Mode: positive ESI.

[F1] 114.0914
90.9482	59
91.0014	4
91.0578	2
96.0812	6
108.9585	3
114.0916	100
The ion is C6H12NO+. Retention 4.6 min.

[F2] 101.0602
83.0497	100	C5H7O+ (H2O lost)
83.0860	3
84.0891	4
89.0023	23
98.0076	5
99.0063	3
101.0602	44	C5H9O2+ (precursor)
Ion formula probably C5H9O2+. Possibly formed in the source. Retention 4.6 min.

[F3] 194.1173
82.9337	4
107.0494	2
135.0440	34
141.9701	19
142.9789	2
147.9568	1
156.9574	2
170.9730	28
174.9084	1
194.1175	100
Ion formula probably C11H16NO2+. A better scan would help confirm this. Retention 4.6 min.

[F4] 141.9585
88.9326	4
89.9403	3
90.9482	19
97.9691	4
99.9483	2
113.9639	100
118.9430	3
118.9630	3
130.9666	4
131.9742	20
Reads as inorganic or metal-containing ion. Retention 4.6 min.

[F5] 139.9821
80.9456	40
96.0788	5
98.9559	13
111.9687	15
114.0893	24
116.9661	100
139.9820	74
Reads as inorganic or metal-containing ion. Retention 4.6 min.

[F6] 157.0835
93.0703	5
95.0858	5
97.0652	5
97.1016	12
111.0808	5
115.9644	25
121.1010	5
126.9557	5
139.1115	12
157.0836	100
Not annotated. Retention 4.6 min.

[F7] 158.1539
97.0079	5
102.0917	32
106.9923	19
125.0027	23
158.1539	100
Likely formula C9H19NO ([M+H]+, ion C9H20NO+). Retention 4.6 min.

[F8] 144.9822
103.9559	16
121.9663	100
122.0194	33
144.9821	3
Reads as inorganic or metal-containing ion. Retention 4.6 min.

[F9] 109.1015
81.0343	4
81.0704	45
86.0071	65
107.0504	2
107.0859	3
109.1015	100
Ion formula probably C8H13+. Retention 4.6 min.

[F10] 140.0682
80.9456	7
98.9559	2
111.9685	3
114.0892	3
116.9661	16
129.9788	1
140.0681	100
Reads as inorganic or metal-containing ion. Retention 4.6 min.

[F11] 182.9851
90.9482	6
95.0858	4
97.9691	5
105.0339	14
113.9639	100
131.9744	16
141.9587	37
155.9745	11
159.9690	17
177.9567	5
Reads as inorganic or metal-containing ion. Retention 4.7 min.

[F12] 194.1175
82.9338	2
107.0495	2	C7H7O+ (C4H9NO lost)
135.0441	23	C8H7O2+ (C3H9N lost)
141.9704	11
142.9778	1
152.0705	9	C8H10NO2+ (C3H6 lost)
161.0835	4	C10H11NO+•
170.9729	17
176.1069	7	C11H14NO+ (H2O lost)
194.1175	100	C11H16NO2+ (precursor)
Ion formula probably C11H16NO2+. A better scan would help confirm this. Retention 4.7 min.

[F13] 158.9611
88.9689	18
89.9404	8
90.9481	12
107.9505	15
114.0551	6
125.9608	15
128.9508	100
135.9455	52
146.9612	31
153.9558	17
Reads as inorganic or metal-containing ion. Retention 4.7 min.

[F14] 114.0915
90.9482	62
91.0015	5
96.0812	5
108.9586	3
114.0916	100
The ion is C6H12NO+. Retention 4.7 min.

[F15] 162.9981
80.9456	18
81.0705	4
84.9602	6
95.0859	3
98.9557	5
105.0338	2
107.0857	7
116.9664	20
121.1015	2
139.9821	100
Reads as inorganic or metal-containing ion. A better scan would help confirm this. Retention 4.7 min.

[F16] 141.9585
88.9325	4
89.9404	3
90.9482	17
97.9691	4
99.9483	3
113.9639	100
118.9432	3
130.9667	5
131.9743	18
Reads as inorganic or metal-containing ion. Retention 4.7 min.

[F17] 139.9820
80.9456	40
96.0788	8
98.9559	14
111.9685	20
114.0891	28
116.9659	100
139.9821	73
Reads as inorganic or metal-containing ion. Retention 4.7 min.

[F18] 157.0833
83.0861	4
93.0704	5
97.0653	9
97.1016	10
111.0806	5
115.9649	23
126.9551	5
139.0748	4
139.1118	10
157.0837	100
Unassigned. Retention 4.7 min.

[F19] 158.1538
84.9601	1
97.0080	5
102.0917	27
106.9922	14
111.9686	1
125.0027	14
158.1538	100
Likely formula C9H19NO ([M+H]+, ion C9H20NO+). Retention 4.7 min.

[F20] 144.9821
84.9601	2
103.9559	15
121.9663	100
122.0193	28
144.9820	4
Reads as inorganic or metal-containing ion. Retention 4.7 min.

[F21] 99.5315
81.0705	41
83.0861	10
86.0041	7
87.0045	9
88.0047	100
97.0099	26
Unknown. Retention 4.8 min.

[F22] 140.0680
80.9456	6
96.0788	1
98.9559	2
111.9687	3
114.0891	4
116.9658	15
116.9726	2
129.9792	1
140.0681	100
Reads as inorganic or metal-containing ion. Retention 4.8 min.

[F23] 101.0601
83.0497	100	C5H7O+ (H2O lost)
84.0895	5
89.0025	30
90.0011	4
98.0076	13
101.0602	42	C5H9O2+ (precursor)
Likely formula C5H8O2 ([M+H]+, ion C5H9O2+). Retention 4.8 min.
Structure candidates for C5H8O2 [M+H]+, most likely first: Glutaraldehyde, O=CCCCC=O, p=0.14; 3,3-Dimethylacrylic acid, CC(C)=CC(=O)O, p=0.03; not listed, p=0.83

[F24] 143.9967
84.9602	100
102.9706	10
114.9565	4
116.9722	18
Reads as inorganic or metal-containing ion. Retention 4.8 min.

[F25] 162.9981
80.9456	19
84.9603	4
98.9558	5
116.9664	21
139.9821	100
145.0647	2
Reads as inorganic or metal-containing ion. Retention 4.8 min.

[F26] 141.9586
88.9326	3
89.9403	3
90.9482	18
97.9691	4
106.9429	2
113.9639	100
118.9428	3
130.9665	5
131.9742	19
Reads as inorganic or metal-containing ion. Retention 4.8 min.

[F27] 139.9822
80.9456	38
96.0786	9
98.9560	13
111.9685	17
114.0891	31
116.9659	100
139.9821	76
Reads as inorganic or metal-containing ion. Retention 4.8 min.

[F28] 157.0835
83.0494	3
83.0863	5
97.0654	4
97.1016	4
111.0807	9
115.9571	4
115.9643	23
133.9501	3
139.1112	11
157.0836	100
Small ions: 83.0494 C5H7O+. Retention 4.8 min.

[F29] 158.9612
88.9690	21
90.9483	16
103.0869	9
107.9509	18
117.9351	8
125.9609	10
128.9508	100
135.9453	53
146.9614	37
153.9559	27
Reads as inorganic or metal-containing ion. Retention 4.8 min.

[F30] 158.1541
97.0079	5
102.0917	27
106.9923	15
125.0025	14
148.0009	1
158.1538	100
Likely formula C9H19NO ([M+H]+, ion C9H20NO+). Retention 4.8 min.

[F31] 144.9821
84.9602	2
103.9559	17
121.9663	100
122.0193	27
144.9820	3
Reads as inorganic or metal-containing ion. Retention 4.8 min.

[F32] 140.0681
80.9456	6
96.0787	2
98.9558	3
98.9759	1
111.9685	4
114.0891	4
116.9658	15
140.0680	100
Reads as inorganic or metal-containing ion. Retention 4.9 min.

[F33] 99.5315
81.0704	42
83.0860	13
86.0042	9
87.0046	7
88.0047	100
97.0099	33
Unassigned. Retention 4.9 min.

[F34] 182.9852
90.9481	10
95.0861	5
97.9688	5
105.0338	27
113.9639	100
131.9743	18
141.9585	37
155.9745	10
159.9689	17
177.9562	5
Reads as inorganic or metal-containing ion. Retention 4.9 min.

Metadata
Sample origin: Streptomyces albus
Instrument: Q Exactive
Preparation in this study: Grown on ISP2 agar for 6 days; extracted with butanol or methanol; analysed on a Q Exactive.
Medium: ISP2 agar
Strain: ATCC 21838
Time: 6 days
Project: Streptomyces albus ATCC 21838
